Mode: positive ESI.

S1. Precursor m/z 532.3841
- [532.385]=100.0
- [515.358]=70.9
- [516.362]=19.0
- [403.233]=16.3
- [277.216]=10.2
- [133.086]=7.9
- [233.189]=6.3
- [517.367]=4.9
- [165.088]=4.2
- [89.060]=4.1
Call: [M+NH4]+ of C28H50O8, probably CC(C)(C)CC(C)(C)c1ccc(OCCOCCOCCOCCOCCOCCOCCO)cc1. Class: Benzene and substituted derivatives. Elutes at 10.9 min.
Peak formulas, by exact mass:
277.216 = C18H29O2+
403.233 = C20H35O8+
515.358 = C28H51O8+ (loss of NH3)
532.385 = C28H54NO8+ (precursor)
Chance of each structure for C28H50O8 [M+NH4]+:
CC(C)(C)CC(C)(C)c1ccc(OCCOCCOCCOCCOCCOCCOCCO)cc1 (76%)
CCCCCC(C)(C)c1ccc(OCCOCCOCCOCCOCCOCCOCCO)cc1 (4%)
other (20%)

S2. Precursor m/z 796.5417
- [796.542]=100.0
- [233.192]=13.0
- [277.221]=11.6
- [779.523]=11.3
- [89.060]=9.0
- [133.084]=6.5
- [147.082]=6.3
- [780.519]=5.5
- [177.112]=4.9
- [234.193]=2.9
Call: Ion formula probably C40H78NO14+. A better scan would help confirm this. Elutes at 11.0 min.

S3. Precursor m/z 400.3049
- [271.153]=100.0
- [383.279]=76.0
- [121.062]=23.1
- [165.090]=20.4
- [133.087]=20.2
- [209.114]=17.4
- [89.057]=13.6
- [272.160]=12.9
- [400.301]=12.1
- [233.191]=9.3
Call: Ion formula C22H42NO5+; adduct and structure open. Class: Benzene and substituted derivatives. A better scan would help confirm this. Elutes at 11.2 min.
Peak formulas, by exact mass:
165.090 = C10H13O2+
271.153 = C14H23O5+
383.279 = C22H39O5+ (loss of NH3)
400.301 = C22H42NO5+ (precursor)

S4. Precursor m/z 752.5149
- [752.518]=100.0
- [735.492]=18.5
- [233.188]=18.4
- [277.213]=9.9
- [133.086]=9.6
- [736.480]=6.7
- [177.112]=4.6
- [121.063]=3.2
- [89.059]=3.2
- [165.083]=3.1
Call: Ion formula probably C38H74NO13+. Elutes at 10.9 min.
Peak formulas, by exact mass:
89.059 = C4H9O2+
121.063 = C8H9O+
277.213 = C18H29O2+
735.492 = C38H71O13+ (loss of NH3)
736.480 = C37H70NO13+ (loss of CH4)
752.518 = C38H74NO13+ (precursor)
Chance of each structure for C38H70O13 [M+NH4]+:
CC(C)(C)CC(C)(C)c1ccc(OCCOCCOCCOCCOCCOCCOCCOCCOCCOCCOCCOCCO)cc1 (14%)
CCCCCCCCc1ccc(OCCOCCOCCOCCOCCOCCOCCOCCOCCOCCOCCOCCO)cc1 (8%)
other (78%)

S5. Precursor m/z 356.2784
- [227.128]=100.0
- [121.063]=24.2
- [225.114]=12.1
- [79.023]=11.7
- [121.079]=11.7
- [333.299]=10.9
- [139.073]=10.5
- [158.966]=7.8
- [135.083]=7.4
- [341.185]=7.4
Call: [M+NH4]+ of C20H34O4, probably CC(C)(C)CC(C)(C)c1ccc(OCCOCCOCCO)cc1. Class: Benzene and substituted derivatives. A better scan would help confirm this. Elutes at 11.3 min.
Peak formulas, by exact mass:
121.063 = C8H9O+
227.128 = C12H19O4+
Chance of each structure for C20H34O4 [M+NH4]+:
CC(C)(C)CC(C)(C)c1ccc(OCCOCCOCCO)cc1 (71%)
other (29%)

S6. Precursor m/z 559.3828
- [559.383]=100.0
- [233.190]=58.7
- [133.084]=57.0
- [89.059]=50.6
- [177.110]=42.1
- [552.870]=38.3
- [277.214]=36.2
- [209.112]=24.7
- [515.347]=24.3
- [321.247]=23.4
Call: Ion formula probably C30H55O9+. Elutes at 11.1 min.

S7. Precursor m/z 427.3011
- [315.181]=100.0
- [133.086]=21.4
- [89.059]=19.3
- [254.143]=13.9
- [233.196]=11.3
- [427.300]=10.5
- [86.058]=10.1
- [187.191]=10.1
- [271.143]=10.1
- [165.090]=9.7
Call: Ion C24H43O6+, likely [M+H]+ of C24H42O6; structure open. A better scan would help confirm this. Elutes at 11.2 min.
Peak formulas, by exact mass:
165.090 = C10H13O2+
315.181 = C16H27O6+
427.300 = C24H43O6+ (precursor)
Chance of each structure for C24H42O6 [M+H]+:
CC(C)(C)CC(C)(C)c1ccc(OCCOCCOCCOCCOCCO)cc1 (47%)
CCCCCC(C)(C)c1ccc(OCCOCCOCCOCCOCCO)cc1 (5%)
other (48%)

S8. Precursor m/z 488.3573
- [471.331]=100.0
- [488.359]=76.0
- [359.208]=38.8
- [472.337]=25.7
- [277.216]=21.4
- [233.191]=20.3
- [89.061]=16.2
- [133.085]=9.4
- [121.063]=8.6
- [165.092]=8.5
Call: [M+NH4]+ of C26H46O7, probably CC(C)(C)CC(C)(C)c1ccc(OCCOCCOCCOCCOCCOCCO)cc1. Class: Benzene and substituted derivatives. Elutes at 10.9 min.
Peak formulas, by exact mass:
121.063 = C8H9O+
165.092 = C10H13O2+
359.208 = C18H31O7+
471.331 = C26H47O7+ (loss of NH3)
488.359 = C26H50NO7+ (precursor)
Chance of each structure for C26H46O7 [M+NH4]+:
CC(C)(C)CC(C)(C)c1ccc(OCCOCCOCCOCCOCCOCCO)cc1 (76%)
other (24%)

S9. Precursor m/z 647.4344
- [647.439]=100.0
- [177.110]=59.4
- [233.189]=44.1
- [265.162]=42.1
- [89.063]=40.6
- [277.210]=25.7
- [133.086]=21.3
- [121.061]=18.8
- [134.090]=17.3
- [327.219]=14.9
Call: Ion formula probably C34H63O11+. Elutes at 11.0 min.

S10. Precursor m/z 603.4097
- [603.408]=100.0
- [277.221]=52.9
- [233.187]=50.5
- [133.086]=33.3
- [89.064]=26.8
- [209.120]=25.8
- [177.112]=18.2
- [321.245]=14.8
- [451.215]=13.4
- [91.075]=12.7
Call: Ion formula probably C32H59O10+. Elutes at 11.0 min.

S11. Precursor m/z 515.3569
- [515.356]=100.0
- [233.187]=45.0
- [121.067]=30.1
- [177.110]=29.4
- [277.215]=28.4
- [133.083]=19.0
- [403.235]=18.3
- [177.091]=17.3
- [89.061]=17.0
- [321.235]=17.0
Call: Ion formula probably C28H51O8+. Some main peaks are unassigned, so the spectrum may be mixed. Elutes at 11.1 min.

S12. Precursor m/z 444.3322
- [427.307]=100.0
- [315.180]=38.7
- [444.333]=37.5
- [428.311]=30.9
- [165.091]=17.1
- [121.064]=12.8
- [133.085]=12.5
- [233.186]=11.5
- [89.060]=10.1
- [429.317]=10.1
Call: [M+NH4]+ of C24H42O6, probably CC(C)(C)CC(C)(C)c1ccc(OCCOCCOCCOCCOCCO)cc1. Class: Benzene and substituted derivatives. Elutes at 11.0 min.
Peak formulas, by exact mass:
121.064 = C8H9O+
165.091 = C10H13O2+
315.180 = C16H27O6+
427.307 = C24H43O6+ (loss of NH3)
444.333 = C24H46NO6+ (precursor)
Chance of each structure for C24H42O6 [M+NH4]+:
CC(C)(C)CC(C)(C)c1ccc(OCCOCCOCCOCCOCCO)cc1 (73%)
CCCCCC(C)(C)c1ccc(OCCOCCOCCOCCOCCO)cc1 (5%)
other (22%)

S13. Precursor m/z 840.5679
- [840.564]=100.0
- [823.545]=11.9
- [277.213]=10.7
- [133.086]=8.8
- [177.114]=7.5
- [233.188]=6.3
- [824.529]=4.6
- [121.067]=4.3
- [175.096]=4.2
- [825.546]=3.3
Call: Ion formula probably C42H82NO15+. A better scan would help confirm this. Elutes at 11.1 min.
Peak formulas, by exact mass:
175.096 = C8H15O4+
277.213 = C18H29O2+
823.545 = C42H79O15+ (loss of NH3)
824.529 = C41H78NO15+ (loss of CH4)
840.564 = C42H82NO15+ (precursor)
Chance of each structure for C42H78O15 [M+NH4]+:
CCCCCCCCc1ccc(OCCOCCOCCOCCOCCOCCOCCOCCOCCOCCOCCOCCOCCOCCO)cc1 (10%)
Triton X-100.14, CC(C)(C)CC(C)(C)c1ccc(OCCOCCOCCOCCOCCOCCOCCOCCOCCOCCOCCOCCOCCOCCO)cc1 (5%)
other (85%)

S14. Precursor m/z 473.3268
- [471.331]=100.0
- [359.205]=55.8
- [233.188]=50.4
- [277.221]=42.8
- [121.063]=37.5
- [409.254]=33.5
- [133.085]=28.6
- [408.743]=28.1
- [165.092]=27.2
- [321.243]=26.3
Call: Ion formula probably C26H47O7+. The selected precursor is its M+2 isotope peak. Elutes at 10.9 min.

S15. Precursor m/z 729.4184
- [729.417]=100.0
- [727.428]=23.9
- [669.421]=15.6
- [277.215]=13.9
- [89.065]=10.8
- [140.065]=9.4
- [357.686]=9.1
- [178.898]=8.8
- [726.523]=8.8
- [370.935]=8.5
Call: Ion formula probably C36H66KO12+. This ion alone may not settle the call. Elutes at 11.2 min.

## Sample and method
Species: Citrus sinensis
Mass spectrometer: maXis 4G
Extract: ethanol (100%)
Material: leaf
Dataset: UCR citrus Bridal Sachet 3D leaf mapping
Keywords: citrus, orange, HLB, greening, leaf
